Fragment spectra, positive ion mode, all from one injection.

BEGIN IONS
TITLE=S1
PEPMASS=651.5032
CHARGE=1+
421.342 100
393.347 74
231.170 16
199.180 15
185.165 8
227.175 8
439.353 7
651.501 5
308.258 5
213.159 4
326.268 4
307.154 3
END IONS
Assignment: Best ion formula, uncertain: C36H67N4O6+. Observed at 673 s.
Peaks: m/z 185.165 C10H21N2O+; m/z 199.180 C11H23N2O+; m/z 213.159 C11H21N2O2+; m/z 227.175 C12H23N2O2+; m/z 231.170 C11H23N2O3+; m/z 308.258 C19H34NO2+; m/z 393.347 C24H45N2O2+; m/z 421.342 C25H45N2O3+; m/z 439.353 C25H47N2O4+; m/z 651.501 C36H67N4O6+ (precursor)

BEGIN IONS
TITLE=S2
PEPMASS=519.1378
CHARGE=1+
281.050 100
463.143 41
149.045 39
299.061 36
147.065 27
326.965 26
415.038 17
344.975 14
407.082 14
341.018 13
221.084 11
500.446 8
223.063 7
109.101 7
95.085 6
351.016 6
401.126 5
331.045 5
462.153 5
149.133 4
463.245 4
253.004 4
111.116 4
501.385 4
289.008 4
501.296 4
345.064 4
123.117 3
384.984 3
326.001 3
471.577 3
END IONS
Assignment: Low-mass fragments fit 109.101 C8H13+, 95.085 C7H11+. Observed at 683 s.

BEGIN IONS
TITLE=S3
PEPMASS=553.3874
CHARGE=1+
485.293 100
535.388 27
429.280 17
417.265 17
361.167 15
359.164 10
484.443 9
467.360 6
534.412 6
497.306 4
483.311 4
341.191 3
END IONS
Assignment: The ion is C35H53O5+. A better scan would help confirm this. Some main peaks are unassigned, so the spectrum may be mixed. Observed at 675 s.

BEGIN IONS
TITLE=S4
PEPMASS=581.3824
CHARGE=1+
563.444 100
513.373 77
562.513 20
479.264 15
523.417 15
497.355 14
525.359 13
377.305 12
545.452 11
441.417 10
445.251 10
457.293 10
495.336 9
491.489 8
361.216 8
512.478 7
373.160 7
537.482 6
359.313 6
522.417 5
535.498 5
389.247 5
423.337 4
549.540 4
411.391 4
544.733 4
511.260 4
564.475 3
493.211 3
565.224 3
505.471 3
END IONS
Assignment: Best ion formula, uncertain: C36H53O6+. A better scan would help confirm this. Some main peaks are unassigned, so the spectrum may be mixed. Observed at 677 s.

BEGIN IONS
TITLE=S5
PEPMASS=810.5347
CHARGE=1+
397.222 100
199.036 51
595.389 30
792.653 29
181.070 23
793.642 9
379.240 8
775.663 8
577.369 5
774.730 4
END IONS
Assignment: The ion is C44H76NO12+. A better scan would help confirm this. Observed at 673 s.
Peaks: m/z 181.070 C6H13O6+; m/z 379.240 C29H31+; m/z 397.222 C21H33O7+

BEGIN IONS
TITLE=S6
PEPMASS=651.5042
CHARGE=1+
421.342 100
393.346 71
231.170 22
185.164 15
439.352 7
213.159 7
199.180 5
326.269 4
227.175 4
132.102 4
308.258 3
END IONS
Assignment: Best ion formula, uncertain: C36H67N4O6+. Observed at 682 s.
Peaks: m/z 185.164 C10H21N2O+; m/z 199.180 C11H23N2O+; m/z 213.159 C11H21N2O2+; m/z 231.170 C11H23N2O3+; m/z 326.269 C19H36NO3+; m/z 393.346 C24H45N2O2+; m/z 421.342 C25H45N2O3+; m/z 439.352 C25H47N2O4+

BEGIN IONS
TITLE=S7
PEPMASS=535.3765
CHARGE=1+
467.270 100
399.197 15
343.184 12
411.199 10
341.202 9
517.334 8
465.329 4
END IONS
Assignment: Best ion formula, uncertain: C35H51O4+. A better scan would help confirm this. Some main peaks are unassigned, so the spectrum may be mixed. Observed at 671 s.

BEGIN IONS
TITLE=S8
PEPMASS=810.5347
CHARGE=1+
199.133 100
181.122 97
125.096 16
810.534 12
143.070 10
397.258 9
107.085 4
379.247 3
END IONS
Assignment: Tentatively CCC1CC2CCC(O2)C(C)C(=O)OC(C(C)C)CC2CCC(O2)C(C)C(=O)OC(CC)CC2CCC(O2)C(C)C(=O)OC(C)CC2CCC(O2)C(C)C(=O)O1 or a related isomer (C44H72O12, [M+NH4]+). Observed at 672 s.
Peaks: m/z 107.085 C8H11+; m/z 125.096 C8H13O+; m/z 143.070 C7H11O3+; m/z 181.122 C11H17O2+; m/z 199.133 C11H19O3+; m/z 397.258 C22H37O6+; m/z 810.534 C44H76NO12+ (precursor)
Candidates for C44H72O12 [M+NH4]+, with the chance of each: Tetranactin, CCC1CC2CCC(O2)C(C)C(=O)OC(CC)CC2CCC(O2)C(C)C(=O)OC(CC)CC2CCC(O2)C(C)C(=O)OC(CC)CC2CCC(O2)C(C)C(=O)O1 (30%); CCC1CC2CCC(O2)C(C)C(=O)OC(C(C)C)CC2CCC(O2)C(C)C(=O)OC(CC)CC2CCC(O2)C(C)C(=O)OC(C)CC2CCC(O2)C(C)C(=O)O1 (15%); CCC1CC2CCC(O2)C(C)C(=O)OC(C)CC2CCC(O2)C(C)C(=O)OC(C(C)C)CC2CCC(O2)C(C)C(=O)OC(CC)CC2CCC(O2)C(C)C(=O)O1 (10%); other (45%)

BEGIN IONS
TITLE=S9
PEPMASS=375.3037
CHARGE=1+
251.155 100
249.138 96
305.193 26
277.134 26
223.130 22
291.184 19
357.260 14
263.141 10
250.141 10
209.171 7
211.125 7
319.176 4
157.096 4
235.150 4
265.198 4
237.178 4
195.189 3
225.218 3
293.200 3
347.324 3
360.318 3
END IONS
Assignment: The ion is C28H39+. A better scan would help confirm this. Some main peaks are unassigned, so the spectrum may be mixed. Observed at 677 s.

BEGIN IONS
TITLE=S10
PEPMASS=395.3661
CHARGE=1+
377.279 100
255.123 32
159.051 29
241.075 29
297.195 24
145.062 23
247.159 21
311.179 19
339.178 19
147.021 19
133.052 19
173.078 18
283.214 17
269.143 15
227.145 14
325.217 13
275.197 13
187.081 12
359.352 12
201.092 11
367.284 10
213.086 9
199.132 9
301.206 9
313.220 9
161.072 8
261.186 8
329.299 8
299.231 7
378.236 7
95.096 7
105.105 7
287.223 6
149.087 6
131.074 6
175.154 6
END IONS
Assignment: Best ion formula, uncertain: C29H47+. A better scan would help confirm this. Some main peaks are unassigned, so the spectrum may be mixed. Observed at 670 s.

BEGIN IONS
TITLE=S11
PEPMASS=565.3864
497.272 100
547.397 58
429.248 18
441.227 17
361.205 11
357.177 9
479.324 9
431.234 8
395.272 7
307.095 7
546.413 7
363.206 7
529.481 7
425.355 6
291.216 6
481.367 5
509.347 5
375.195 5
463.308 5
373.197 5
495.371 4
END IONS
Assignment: Best ion formula, uncertain: C36H53O5+. A better scan would help confirm this. Some main peaks are unassigned, so the spectrum may be mixed. Observed at 669 s.

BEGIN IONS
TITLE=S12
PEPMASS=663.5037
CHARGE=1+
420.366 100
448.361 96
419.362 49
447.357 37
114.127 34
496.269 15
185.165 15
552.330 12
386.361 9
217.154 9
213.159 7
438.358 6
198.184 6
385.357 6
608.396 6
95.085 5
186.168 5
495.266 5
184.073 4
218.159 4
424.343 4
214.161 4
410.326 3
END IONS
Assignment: Low-mass fragments fit 114.127 C7H16N+, 95.085 C7H11+. Ranked ion formulas (unconfirmed): C37H67N4O6+ (score 0.35, explains 79%). Observed at 671 s.

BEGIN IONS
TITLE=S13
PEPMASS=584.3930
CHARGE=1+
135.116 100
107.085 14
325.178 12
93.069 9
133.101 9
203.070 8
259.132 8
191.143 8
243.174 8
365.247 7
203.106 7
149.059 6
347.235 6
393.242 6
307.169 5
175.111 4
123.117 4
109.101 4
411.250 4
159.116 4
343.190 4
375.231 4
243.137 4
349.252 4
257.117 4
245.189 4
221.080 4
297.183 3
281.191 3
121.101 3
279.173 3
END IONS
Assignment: Best ion formula, uncertain: C35H54NO6+. Another ion of the same compound would help confirm this. Observed at 671 s.
Peaks: m/z 93.069 C7H9+; m/z 107.085 C8H11+; m/z 109.101 C8H13+; m/z 123.117 C9H15+; m/z 133.101 C10H13+; m/z 135.116 C10H15+; m/z 149.059 C9H9O2+; m/z 159.116 C12H15+; m/z 175.111 C12H15O+; m/z 191.143 C13H19O+; m/z 203.070 C12H11O3+; m/z 203.106 C13H15O2+; m/z 243.174 C17H23O+; m/z 259.132 C16H19O3+; m/z 307.169 C21H23O2+; m/z 325.178 C21H25O3+; m/z 343.190 C21H27O4+; m/z 347.235 C25H31O+; m/z 365.247 C25H33O2+; m/z 393.242 C26H33O3+

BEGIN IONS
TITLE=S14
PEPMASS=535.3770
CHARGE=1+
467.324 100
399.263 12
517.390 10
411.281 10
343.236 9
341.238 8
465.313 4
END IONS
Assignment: Best ion formula, uncertain: C35H51O4+. A better scan would help confirm this. Some main peaks are unassigned, so the spectrum may be mixed. Observed at 681 s.

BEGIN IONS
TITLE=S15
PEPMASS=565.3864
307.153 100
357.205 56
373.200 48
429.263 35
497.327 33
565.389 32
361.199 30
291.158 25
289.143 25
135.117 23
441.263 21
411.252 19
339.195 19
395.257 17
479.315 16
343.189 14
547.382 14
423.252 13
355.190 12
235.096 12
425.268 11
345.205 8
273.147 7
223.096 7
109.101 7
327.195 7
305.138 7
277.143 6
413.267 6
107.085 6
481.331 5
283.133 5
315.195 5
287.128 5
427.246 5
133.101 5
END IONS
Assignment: Ion C36H53O5+, likely [M+H]+ of C36H52O5; structure open. Observed at 669 s.
Peaks: m/z 107.085 C8H11+; m/z 109.101 C8H13+; m/z 133.101 C10H13+; m/z 135.117 C10H15+; m/z 223.096 C12H15O4+; m/z 235.096 C13H15O4+; m/z 273.147 C17H21O3+; m/z 277.143 C16H21O4+; m/z 283.133 C18H19O3+; m/z 287.128 C17H19O4+; m/z 289.143 C17H21O4+; m/z 291.158 C17H23O4+; m/z 305.138 C17H21O5+; m/z 307.153 C17H23O5+; m/z 315.195 C20H27O3+; m/z 327.195 C21H27O3+; m/z 339.195 C22H27O3+; m/z 343.189 C21H27O4+; m/z 345.205 C21H29O4+; m/z 355.190 C22H27O4+; m/z 357.205 C22H29O4+; m/z 361.199 C21H29O5+; m/z 373.200 C22H29O5+; m/z 395.257 C26H35O3+; m/z 411.252 C26H35O4+; m/z 413.267 C26H37O4+; m/z 423.252 C27H35O4+; m/z 425.268 C27H37O4+; m/z 427.246 C26H35O5+; m/z 429.263 C26H37O5+; m/z 441.263 C27H37O5+; m/z 479.315 C31H43O4+ (loss of C5H10O); m/z 481.331 C31H45O4+ (loss of C5H8O); m/z 497.327 C31H45O5+ (loss of C5H8); m/z 565.389 C36H53O5+ (precursor)
Candidates for C36H52O5 [M+H]+, with the chance of each: CCC(C)C(=O)C12C(=O)C3=C(OC(C)(C)C4OC34)C(CC=C(C)C)(CC(CC=C(C)C)C1(C)CCC=C(C)C)C2=O (in silico) (10%); CCC(C)C(=O)C12C(=O)C3(CC=C(C)CCC=C(C)C)CC(C(C4OC4(C)C)C(CC=C(C)C)(C3=O)C1=O)C2(C)C (4%); other (86%)

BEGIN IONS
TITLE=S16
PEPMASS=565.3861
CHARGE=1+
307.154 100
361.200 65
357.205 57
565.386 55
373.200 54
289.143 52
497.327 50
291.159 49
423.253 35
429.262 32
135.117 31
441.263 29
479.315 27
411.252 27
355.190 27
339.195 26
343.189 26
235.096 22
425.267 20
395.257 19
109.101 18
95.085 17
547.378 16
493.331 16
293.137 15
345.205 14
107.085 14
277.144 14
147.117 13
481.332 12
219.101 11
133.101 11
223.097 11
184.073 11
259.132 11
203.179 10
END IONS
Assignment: Ion C36H53O5+, likely [M+H]+ of C36H52O5; structure open. Class: Prenol lipids. Observed at 679 s.
Peaks: m/z 95.085 C7H11+; m/z 107.085 C8H11+; m/z 109.101 C8H13+; m/z 133.101 C10H13+; m/z 135.117 C10H15+; m/z 147.117 C11H15+; m/z 184.073 C9H12O4+•; m/z 203.179 C15H23+; m/z 219.101 C13H15O3+; m/z 223.097 C12H15O4+; m/z 235.096 C13H15O4+; m/z 259.132 C16H19O3+; m/z 277.144 C16H21O4+; m/z 289.143 C17H21O4+; m/z 291.159 C17H23O4+; m/z 293.137 C16H21O5+; m/z 307.154 C17H23O5+; m/z 339.195 C22H27O3+; m/z 343.189 C21H27O4+; m/z 345.205 C21H29O4+; m/z 355.190 C22H27O4+; m/z 357.205 C22H29O4+; m/z 361.200 C21H29O5+; m/z 373.200 C22H29O5+; m/z 395.257 C26H35O3+; m/z 411.252 C26H35O4+; m/z 423.253 C27H35O4+; m/z 425.267 C27H37O4+; m/z 429.262 C26H37O5+; m/z 441.263 C27H37O5+; m/z 479.315 C31H43O4+ (loss of C5H10O); m/z 481.332 C31H45O4+ (loss of C5H8O); m/z 493.331 C32H45O4+ (loss of C4H8O); m/z 497.327 C31H45O5+ (loss of C5H8); m/z 547.378 C36H51O4+ (loss of H2O); m/z 565.386 C36H53O5+ (precursor)
Candidates for C36H52O5 [M+H]+, with the chance of each: CCC(C)C(=O)C12C(=O)C3=C(OC(C)(C)C4OC34)C(CC=C(C)C)(CC(CC=C(C)C)C1(C)CCC=C(C)C)C2=O (in silico) (10%); CCC(C)C(=O)C12C(=O)C3(CC=C(C)CCC=C(C)C)CC(C(C4OC4(C)C)C(CC=C(C)C)(C3=O)C1=O)C2(C)C (4%); other (86%)

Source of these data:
Source given for the study: soil microbial community
MS platform: LTQ Orbitrap Velos Pro
Study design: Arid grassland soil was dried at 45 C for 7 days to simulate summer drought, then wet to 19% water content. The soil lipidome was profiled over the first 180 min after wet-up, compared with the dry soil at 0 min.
This injection: treatment: rewetting with water to 19% gravimetric water; method: LC-MS/MS positive mode, reversed-phase lipidomics; time: 10 min after wet-up; material: arid grassland soil
Dataset: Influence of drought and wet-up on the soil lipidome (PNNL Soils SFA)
